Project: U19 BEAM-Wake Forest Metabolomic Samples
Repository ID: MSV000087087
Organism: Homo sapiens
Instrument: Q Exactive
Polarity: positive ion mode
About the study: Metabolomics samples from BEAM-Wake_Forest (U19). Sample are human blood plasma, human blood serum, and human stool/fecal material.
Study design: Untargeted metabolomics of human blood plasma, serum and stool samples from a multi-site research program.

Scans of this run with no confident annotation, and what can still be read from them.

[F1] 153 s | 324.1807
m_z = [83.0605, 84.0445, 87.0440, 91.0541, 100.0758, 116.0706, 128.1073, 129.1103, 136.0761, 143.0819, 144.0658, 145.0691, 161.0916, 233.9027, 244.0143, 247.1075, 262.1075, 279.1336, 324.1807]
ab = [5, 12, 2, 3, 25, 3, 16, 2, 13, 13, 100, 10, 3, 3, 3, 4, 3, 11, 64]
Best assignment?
Best ion formula, uncertain: C17H26NO5+. A better scan would help confirm this. (p = 0.73).
Peak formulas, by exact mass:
84.0445: C4H6NO+
100.0758: C5H10NO+
128.1073: C7H14NO+
136.0761: C8H10NO+
144.0658: C6H10NO3+
324.1807: C17H26NO5+ precursor

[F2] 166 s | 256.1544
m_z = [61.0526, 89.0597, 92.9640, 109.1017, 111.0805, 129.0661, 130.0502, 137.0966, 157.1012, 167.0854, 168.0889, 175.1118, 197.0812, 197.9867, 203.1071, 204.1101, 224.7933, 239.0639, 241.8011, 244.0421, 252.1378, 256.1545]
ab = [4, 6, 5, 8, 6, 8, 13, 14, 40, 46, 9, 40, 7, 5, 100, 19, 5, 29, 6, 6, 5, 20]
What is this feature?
C13H22NO4+; most likely C13H18O4 as [M+NH4]+. No structure assigned. A better scan would help confirm this. (p = 0.81).
Peak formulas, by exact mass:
89.0597: C4H9O2+
109.1017: C8H13+
111.0805: C7H11O+
137.0966: C9H13O+
157.1012: C12H13+ loss of CH9NO4
167.0854: C13H11+ loss of H11NO4
175.1118: C12H15O+ loss of CH7NO3
197.0812: C10H13O4+ loss of C3H9N
203.1071: C13H15O2+ loss of 2 H2O + NH3
256.1545: C13H22NO4+ precursor

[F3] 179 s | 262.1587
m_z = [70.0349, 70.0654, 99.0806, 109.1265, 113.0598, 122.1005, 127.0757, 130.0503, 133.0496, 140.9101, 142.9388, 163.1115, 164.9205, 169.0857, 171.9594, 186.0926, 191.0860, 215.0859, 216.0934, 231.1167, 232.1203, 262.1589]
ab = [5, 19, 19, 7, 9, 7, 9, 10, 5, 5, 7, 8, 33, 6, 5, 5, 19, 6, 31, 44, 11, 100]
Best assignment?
Composition C19H20N+; not identified further. A better scan would help confirm this.

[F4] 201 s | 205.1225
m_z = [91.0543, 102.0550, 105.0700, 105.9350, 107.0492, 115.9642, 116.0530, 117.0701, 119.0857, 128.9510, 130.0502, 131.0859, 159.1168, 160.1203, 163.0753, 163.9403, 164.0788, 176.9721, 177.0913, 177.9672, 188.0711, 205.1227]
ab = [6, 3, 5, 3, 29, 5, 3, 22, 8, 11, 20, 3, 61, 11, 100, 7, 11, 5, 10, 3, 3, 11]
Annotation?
Likely 2-Hydroxyibuprofen, CC(C(=O)O)c1ccc(CC(C)(C)O)cc1 (C13H18O3, [M+H-H2O]+). Class: Phenylpropanoic acids. (p = 0.90).
Peak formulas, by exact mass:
91.0543: C7H7+ benzyl/tropylium
105.0700: C8H9+
107.0492: C7H7O+ loss of C6H10O
117.0701: C9H9+ loss of C4H8O2
119.0857: C9H11+ loss of C4H6O2
159.1168: C12H15+ loss of CH2O2
163.0753: C10H11O2+ loss of C3H6
177.0913: C11H13O2+ loss of C2H4
205.1227: C13H17O2+ precursor
Structure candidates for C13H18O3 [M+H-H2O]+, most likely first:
2-Hydroxyibuprofen, CC(C(=O)O)c1ccc(CC(C)(C)O)cc1 (0.90)
1-Hydroxyibuprofen, CC(C(=O)O)c1ccc(C(O)C(C)C)cc1 (0.03)
none of these (0.07)

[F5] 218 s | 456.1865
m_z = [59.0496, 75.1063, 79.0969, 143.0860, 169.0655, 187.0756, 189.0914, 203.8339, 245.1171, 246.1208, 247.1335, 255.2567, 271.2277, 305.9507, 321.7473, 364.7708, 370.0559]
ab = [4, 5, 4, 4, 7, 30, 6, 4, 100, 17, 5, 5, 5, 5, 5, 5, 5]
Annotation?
C21H30NO10+; most likely C21H26O10 as [M+NH4]+. No structure assigned. (p = 0.75).
Peak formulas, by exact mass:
59.0496: C3H7O+
143.0860: C11H11+
169.0655: C12H9O+
187.0756: C12H11O2+
189.0914: C12H13O2+
245.1171: C15H17O3+
247.1335: C15H19O3+

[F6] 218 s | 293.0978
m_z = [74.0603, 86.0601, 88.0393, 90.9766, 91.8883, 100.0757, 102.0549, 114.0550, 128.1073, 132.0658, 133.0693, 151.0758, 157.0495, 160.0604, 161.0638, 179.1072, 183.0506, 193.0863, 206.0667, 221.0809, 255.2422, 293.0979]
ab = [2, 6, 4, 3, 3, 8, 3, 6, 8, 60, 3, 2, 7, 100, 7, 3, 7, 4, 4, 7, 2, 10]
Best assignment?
Likely EDTA, O=C(O)CN(CCN(CC(=O)O)CC(=O)O)CC(=O)O (C10H16N2O8, [M+H]+). (p = 0.89).
Peak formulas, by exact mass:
86.0601: C4H8NO+
88.0393: C3H6NO2+
100.0757: C5H10NO+
114.0550: C5H8NO2+
128.1073: C7H14NO+
132.0658: C5H10NO3+
157.0495: C7H9O4+
160.0604: C6H10NO4+ (piece *CCN(CC(=O)O)CC(=O)O)
183.0506: C5H11O7+
293.0979: C10H17N2O8+ precursor
Structure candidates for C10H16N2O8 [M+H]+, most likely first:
EDTA, O=C(O)CN(CCN(CC(=O)O)CC(=O)O)CC(=O)O (0.89)
none of these (0.11)

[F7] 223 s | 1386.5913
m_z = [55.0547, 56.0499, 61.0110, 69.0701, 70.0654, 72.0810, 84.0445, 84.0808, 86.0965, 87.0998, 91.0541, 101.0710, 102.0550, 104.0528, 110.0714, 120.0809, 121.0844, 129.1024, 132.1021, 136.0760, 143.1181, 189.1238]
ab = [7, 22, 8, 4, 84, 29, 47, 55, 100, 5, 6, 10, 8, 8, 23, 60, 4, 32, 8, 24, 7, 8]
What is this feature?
Small ions: 143.1181 C7H15N2O+, 136.0760 C8H10NO+, 132.1021 C6H14NO2+, 129.1024 C6H13N2O+, 120.0809 C8H10N+, 110.0714 C5H8N3+, 102.0550 C4H8NO2+, 101.0710 C4H9N2O+, 91.0541 C7H7+, 86.0965 C5H12N+, 84.0808 C5H10N+, 84.0445 C4H6NO+, 72.0810 C4H10N+, 70.0654 C4H8N+, 56.0499 C3H6N+, 55.0547 C4H7+.

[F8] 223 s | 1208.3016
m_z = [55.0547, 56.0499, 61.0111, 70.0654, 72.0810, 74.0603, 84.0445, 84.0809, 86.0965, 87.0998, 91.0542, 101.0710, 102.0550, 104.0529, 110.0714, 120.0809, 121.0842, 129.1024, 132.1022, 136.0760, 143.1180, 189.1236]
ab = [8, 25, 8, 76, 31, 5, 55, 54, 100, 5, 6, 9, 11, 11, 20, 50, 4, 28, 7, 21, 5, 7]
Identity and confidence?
Small ions: 136.0760 C8H10NO+, 132.1022 C6H14NO2+, 129.1024 C6H13N2O+, 120.0809 C8H10N+, 110.0714 C5H8N3+, 102.0550 C4H8NO2+, 101.0710 C4H9N2O+, 91.0542 C7H7+, 86.0965 C5H12N+, 84.0809 C5H10N+, 84.0445 C4H6NO+, 74.0603 C3H8NO+, 72.0810 C4H10N+, 70.0654 C4H8N+, 56.0499 C3H6N+, 55.0547 C4H7+.

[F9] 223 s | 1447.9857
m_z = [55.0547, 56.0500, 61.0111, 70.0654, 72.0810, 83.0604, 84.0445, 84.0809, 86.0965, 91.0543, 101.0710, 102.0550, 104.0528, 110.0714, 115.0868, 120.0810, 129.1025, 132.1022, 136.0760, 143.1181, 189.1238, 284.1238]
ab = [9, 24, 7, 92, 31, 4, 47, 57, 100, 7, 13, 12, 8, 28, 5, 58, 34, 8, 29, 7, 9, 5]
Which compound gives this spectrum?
Small ions: 143.1181 C7H15N2O+, 136.0760 C8H10NO+, 132.1022 C6H14NO2+, 129.1025 C6H13N2O+, 120.0810 C8H10N+, 110.0714 C5H8N3+, 102.0550 C4H8NO2+, 101.0710 C4H9N2O+, 91.0543 C7H7+, 86.0965 C5H12N+, 84.0809 C5H10N+, 84.0445 C4H6NO+, 72.0810 C4H10N+, 70.0654 C4H8N+, 56.0500 C3H6N+, 55.0547 C4H7+.

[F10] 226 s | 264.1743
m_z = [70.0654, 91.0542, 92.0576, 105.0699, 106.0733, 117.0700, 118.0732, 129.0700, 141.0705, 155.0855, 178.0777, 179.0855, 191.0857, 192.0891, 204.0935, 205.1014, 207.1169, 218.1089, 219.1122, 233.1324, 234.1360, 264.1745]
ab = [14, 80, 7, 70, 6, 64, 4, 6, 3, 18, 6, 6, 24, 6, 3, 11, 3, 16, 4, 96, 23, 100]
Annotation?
Likely Nortriptyline, CNCCC=C1c2ccccc2CCc2ccccc21 (C19H21N, [M+H]+). Class: Dibenzocycloheptenes. (p = 0.74).
Peak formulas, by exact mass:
70.0654: C4H8N+
91.0542: C7H7+ benzyl/tropylium
105.0699: C8H9+
117.0700: C9H9+
129.0700: C10H9+
155.0855: C12H11+
179.0855: C14H11+ loss of C5H11N
191.0857: C15H11+ loss of C4H11N
205.1014: C16H13+ (piece *C=C1c2ccccc2CCc2ccccc21)
218.1089: C17H14+•
233.1324: C18H17+ loss of CH5N
264.1745: C19H22N+ precursor
Structure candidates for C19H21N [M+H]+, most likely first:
Nortriptyline, CNCCC=C1c2ccccc2CCc2ccccc21 (0.74)
none of these (0.26)

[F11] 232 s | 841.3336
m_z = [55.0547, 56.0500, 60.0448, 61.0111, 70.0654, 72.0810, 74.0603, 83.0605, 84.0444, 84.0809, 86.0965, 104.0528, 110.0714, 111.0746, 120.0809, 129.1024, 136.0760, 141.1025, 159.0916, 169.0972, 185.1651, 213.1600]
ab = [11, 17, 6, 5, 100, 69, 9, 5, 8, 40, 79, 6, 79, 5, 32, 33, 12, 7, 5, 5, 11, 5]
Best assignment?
Small ions: 169.0972 C8H13N2O2+, 141.1025 C7H13N2O+, 136.0760 C8H10NO+, 129.1024 C6H13N2O+, 120.0809 C8H10N+, 110.0714 C5H8N3+, 86.0965 C5H12N+, 84.0809 C5H10N+, 84.0444 C4H6NO+, 83.0605 C4H7N2+, 74.0603 C3H8NO+, 72.0810 C4H10N+, 70.0654 C4H8N+, 60.0448 C2H6NO+, 56.0500 C3H6N+, 55.0547 C4H7+.

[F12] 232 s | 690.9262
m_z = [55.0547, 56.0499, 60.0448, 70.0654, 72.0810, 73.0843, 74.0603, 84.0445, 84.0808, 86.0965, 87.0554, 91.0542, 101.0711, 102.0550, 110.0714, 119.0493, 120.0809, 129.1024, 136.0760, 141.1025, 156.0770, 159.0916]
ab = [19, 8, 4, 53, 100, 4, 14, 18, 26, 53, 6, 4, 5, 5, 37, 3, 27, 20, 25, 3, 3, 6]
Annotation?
Small ions: 159.0916 C10H11N2+, 136.0760 C8H10NO+, 129.1024 C6H13N2O+, 120.0809 C8H10N+, 110.0714 C5H8N3+, 101.0711 C4H9N2O+, 87.0554 C3H7N2O+, 86.0965 C5H12N+, 84.0808 C5H10N+, 84.0445 C4H6NO+, 74.0603 C3H8NO+, 72.0810 C4H10N+, 70.0654 C4H8N+, 56.0499 C3H6N+, 55.0547 C4H7+.

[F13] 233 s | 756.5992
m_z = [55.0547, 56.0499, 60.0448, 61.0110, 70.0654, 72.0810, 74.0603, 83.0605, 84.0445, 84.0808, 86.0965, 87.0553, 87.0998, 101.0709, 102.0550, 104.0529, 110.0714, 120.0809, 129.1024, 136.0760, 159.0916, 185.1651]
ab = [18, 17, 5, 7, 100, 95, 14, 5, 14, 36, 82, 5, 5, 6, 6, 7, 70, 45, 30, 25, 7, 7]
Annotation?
Small ions: 159.0916 C10H11N2+, 136.0760 C8H10NO+, 129.1024 C6H13N2O+, 120.0809 C8H10N+, 110.0714 C5H8N3+, 102.0550 C4H8NO2+, 101.0709 C4H9N2O+, 87.0553 C3H7N2O+, 86.0965 C5H12N+, 84.0808 C5H10N+, 84.0445 C4H6NO+, 74.0603 C3H8NO+, 72.0810 C4H10N+, 70.0654 C4H8N+, 56.0499 C3H6N+, 55.0547 C4H7+.

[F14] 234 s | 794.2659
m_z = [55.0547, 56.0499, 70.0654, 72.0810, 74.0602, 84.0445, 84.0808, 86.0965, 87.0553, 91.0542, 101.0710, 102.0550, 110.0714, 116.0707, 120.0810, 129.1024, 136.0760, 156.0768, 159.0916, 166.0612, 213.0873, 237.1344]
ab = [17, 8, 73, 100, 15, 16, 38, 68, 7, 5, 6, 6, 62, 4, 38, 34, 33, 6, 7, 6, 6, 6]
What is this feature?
Small ions: 159.0916 C10H11N2+, 156.0768 C6H10N3O2+, 136.0760 C8H10NO+, 129.1024 C6H13N2O+, 120.0810 C8H10N+, 110.0714 C5H8N3+, 102.0550 C4H8NO2+, 101.0710 C4H9N2O+, 91.0542 C7H7+, 87.0553 C3H7N2O+, 86.0965 C5H12N+, 84.0808 C5H10N+, 84.0445 C4H6NO+, 74.0602 C3H8NO+, 72.0810 C4H10N+, 70.0654 C4H8N+, 56.0499 C3H6N+, 55.0547 C4H7+.

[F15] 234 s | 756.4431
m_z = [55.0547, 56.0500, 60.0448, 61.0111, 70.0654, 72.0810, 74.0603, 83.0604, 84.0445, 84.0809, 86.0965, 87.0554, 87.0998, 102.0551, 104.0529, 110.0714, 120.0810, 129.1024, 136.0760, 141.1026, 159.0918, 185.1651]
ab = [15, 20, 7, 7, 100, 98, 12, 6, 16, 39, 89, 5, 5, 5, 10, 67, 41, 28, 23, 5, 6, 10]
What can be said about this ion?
Small ions: 159.0918 C10H11N2+, 141.1026 C7H13N2O+, 136.0760 C8H10NO+, 129.1024 C6H13N2O+, 120.0810 C8H10N+, 110.0714 C5H8N3+, 102.0551 C4H8NO2+, 86.0965 C5H12N+, 84.0809 C5H10N+, 84.0445 C4H6NO+, 83.0604 C4H7N2+, 74.0603 C3H8NO+, 72.0810 C4H10N+, 70.0654 C4H8N+, 60.0448 C2H6NO+, 56.0500 C3H6N+, 55.0547 C4H7+. Tentative formulas, best first: C41H62N3O10+ (score 0.26, explains 94%).

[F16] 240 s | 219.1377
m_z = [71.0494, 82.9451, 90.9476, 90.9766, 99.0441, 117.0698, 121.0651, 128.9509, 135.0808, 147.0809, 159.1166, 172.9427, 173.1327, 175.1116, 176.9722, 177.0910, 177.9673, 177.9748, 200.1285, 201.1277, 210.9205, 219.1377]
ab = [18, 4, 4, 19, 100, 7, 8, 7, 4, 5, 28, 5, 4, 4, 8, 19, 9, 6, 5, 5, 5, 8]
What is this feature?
C14H19O2+; most likely C14H18O2 as [M+H]+. No structure assigned. (p = 0.89).
Peak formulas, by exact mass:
71.0494: C4H7O+
99.0441: C5H7O2+
117.0698: C9H9+
121.0651: C8H9O+ loss of C6H10O
135.0808: C9H11O+ loss of C5H8O
147.0809: C10H11O+ loss of C4H8O
159.1166: C12H15+ loss of C2H4O2
173.1327: C13H17+ loss of CH2O2
175.1116: C12H15O+ loss of C2H4O
177.0910: C11H13O2+ loss of C3H6
201.1277: C14H17O+ loss of H2O
219.1377: C14H19O2+ precursor
Structure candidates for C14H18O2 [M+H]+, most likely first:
1-(4-propan-2-ylphenyl)pentane-1,4-dione, CC(=O)CCC(=O)c1ccc(C(C)C)cc1 (0.18)
none of these (0.82)

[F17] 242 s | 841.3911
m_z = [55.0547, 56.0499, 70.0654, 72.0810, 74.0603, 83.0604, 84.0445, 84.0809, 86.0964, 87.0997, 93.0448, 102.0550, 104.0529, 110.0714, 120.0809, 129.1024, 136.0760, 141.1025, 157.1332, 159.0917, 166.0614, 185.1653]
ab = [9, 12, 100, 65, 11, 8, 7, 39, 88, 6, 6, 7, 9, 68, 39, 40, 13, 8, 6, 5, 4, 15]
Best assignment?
Small ions: 157.1332 C8H17N2O+, 141.1025 C7H13N2O+, 136.0760 C8H10NO+, 129.1024 C6H13N2O+, 120.0809 C8H10N+, 110.0714 C5H8N3+, 102.0550 C4H8NO2+, 93.0448 C5H5N2+, 86.0964 C5H12N+, 84.0809 C5H10N+, 84.0445 C4H6NO+, 83.0604 C4H7N2+, 74.0603 C3H8NO+, 72.0810 C4H10N+, 70.0654 C4H8N+, 56.0499 C3H6N+, 55.0547 C4H7+.

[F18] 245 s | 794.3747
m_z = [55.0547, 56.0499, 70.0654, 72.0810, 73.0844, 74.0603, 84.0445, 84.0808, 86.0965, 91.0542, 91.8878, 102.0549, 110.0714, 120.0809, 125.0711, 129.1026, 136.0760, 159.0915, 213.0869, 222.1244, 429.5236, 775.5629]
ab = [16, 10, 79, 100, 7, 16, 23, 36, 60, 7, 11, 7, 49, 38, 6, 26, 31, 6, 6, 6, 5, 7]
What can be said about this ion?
Small ions: 159.0915 C10H11N2+, 136.0760 C8H10NO+, 129.1026 C6H13N2O+, 125.0711 C6H9N2O+, 120.0809 C8H10N+, 110.0714 C5H8N3+, 102.0549 C4H8NO2+, 91.0542 C7H7+, 86.0965 C5H12N+, 84.0808 C5H10N+, 84.0445 C4H6NO+, 74.0603 C3H8NO+, 72.0810 C4H10N+, 70.0654 C4H8N+, 56.0499 C3H6N+, 55.0547 C4H7+.

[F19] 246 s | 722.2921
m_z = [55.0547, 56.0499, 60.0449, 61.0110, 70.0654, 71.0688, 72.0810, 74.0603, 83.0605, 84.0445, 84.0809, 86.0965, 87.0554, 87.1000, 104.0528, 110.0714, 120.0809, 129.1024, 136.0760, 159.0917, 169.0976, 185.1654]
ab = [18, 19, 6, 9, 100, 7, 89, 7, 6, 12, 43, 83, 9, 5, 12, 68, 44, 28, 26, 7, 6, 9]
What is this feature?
Small ions: 169.0976 C8H13N2O2+, 159.0917 C10H11N2+, 136.0760 C8H10NO+, 129.1024 C6H13N2O+, 120.0809 C8H10N+, 110.0714 C5H8N3+, 87.0554 C3H7N2O+, 86.0965 C5H12N+, 84.0809 C5H10N+, 84.0445 C4H6NO+, 83.0605 C4H7N2+, 74.0603 C3H8NO+, 72.0810 C4H10N+, 70.0654 C4H8N+, 60.0449 C2H6NO+, 56.0499 C3H6N+, 55.0547 C4H7+. Tentative formulas, best first: C38H48N3O7S2+ (score 0.36, explains 97%); C37H44N3O12+ (score 0.08, explains 91%).

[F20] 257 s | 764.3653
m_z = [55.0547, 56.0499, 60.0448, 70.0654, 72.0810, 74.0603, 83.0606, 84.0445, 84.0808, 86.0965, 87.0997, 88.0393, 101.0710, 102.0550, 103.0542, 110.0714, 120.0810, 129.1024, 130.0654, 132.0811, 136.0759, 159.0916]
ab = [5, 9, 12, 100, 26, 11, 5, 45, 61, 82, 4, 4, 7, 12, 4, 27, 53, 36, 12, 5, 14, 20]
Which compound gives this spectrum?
Best ion formula, uncertain: C35H54N7O10S+. This spectrum alone may not be enough to confirm it. (p = 0.65).
Peak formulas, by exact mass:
55.0547: C4H7+
56.0499: C3H6N+
60.0448: C2H6NO+
70.0654: C4H8N+
72.0810: C4H10N+
74.0603: C3H8NO+
83.0606: C4H7N2+
84.0445: C4H6NO+
84.0808: C5H10N+
86.0965: C5H12N+
88.0393: C3H6NO2+
101.0710: C4H9N2O+
102.0550: C4H8NO2+
103.0542: C8H7+
110.0714: C5H8N3+
120.0810: C8H10N+
129.1024: C6H13N2O+
130.0654: C9H8N+
132.0811: C9H10N+
136.0759: C8H10NO+
159.0916: C10H11N2+

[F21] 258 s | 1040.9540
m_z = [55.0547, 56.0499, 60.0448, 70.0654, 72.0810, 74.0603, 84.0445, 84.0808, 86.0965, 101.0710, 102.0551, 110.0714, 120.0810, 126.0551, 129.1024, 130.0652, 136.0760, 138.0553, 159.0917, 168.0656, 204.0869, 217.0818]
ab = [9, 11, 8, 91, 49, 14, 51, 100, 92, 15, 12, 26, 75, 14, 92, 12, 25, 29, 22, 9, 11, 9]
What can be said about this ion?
Best ion formula, uncertain: C67H126NO6+. This spectrum alone may not be enough to confirm it. (p = 0.50).
Peak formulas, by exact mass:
55.0547: C4H7+
168.0656: C8H10NO3+
204.0869: C8H14NO5+

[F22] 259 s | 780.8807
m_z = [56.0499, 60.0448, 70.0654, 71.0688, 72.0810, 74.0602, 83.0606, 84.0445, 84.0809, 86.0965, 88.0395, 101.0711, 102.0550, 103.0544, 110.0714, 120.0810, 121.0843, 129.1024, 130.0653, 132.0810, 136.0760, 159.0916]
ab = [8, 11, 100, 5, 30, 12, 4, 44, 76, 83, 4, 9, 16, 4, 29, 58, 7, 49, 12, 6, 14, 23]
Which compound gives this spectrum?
Small ions: 159.0916 C10H11N2+, 136.0760 C8H10NO+, 132.0810 C9H10N+, 130.0653 C9H8N+, 129.1024 C6H13N2O+, 120.0810 C8H10N+, 110.0714 C5H8N3+, 102.0550 C4H8NO2+, 101.0711 C4H9N2O+, 86.0965 C5H12N+, 84.0809 C5H10N+, 84.0445 C4H6NO+, 74.0602 C3H8NO+, 72.0810 C4H10N+, 70.0654 C4H8N+, 60.0448 C2H6NO+, 56.0499 C3H6N+.
